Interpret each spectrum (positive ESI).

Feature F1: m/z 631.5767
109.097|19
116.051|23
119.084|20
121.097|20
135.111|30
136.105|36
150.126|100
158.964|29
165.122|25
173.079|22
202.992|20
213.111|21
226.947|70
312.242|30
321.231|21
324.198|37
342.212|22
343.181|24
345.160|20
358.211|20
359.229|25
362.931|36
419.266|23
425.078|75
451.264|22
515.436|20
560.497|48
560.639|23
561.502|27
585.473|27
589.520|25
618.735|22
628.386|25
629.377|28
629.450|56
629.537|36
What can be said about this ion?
Fragments with one fitting formula: 165.122 C6H17N2O3+, 135.111 C5H15N2O2+. Observed at 821 s.

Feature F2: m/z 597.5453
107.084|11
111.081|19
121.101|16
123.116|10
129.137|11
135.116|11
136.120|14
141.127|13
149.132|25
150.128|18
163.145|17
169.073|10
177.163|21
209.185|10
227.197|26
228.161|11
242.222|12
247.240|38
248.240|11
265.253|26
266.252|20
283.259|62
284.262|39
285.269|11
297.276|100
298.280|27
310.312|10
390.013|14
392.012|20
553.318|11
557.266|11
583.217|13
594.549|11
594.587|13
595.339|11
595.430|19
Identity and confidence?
Ion formula probably C37H73O5+. Some main peaks are unassigned, so the spectrum may be mixed. Observed at 788 s.

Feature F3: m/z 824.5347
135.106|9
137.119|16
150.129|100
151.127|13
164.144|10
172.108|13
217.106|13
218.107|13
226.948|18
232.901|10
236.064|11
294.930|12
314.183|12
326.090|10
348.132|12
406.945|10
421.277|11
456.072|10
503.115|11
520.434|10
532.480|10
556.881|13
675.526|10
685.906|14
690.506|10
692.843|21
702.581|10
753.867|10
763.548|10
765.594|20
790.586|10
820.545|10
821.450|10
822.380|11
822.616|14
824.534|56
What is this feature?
Fragments with one fitting formula: 164.144 C11H18N+, 150.129 C10H16N+. Observed at 866 s.

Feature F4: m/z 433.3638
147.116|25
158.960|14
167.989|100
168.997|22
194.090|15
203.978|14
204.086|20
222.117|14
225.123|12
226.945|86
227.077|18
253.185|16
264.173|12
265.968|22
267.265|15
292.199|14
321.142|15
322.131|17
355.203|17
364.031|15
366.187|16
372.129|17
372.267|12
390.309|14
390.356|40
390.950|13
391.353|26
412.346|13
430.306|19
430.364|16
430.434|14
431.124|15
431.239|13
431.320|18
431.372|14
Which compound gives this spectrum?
Neutral losses: C2H2O to 391.353, HNCO to 390.356. Observed at 853 s.

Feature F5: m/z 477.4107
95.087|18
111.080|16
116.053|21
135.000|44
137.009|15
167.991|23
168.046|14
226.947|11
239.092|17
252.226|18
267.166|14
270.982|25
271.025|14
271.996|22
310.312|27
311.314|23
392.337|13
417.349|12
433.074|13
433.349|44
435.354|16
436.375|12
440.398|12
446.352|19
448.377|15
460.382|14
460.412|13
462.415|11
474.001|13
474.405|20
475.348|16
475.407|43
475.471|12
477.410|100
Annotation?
Neutral losses: NH3 to 460.382. Fragments with one fitting formula: 95.087 C7H11+. Observed at 858 s.

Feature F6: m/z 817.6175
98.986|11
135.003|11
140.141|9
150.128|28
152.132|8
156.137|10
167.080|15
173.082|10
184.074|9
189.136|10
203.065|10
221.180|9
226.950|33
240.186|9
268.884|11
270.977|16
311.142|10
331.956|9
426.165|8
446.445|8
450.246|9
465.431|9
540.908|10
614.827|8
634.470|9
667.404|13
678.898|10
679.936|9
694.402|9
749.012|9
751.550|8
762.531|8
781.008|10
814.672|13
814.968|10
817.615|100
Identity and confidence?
Fragments with one fitting formula: 150.128 C10H16N+, 140.141 C9H18N+. Observed at 865 s.

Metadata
Sample origin: Streptococcus sobrinus
Mass spectrometer: maXis
Sample metadata: material: biofilm extract
Data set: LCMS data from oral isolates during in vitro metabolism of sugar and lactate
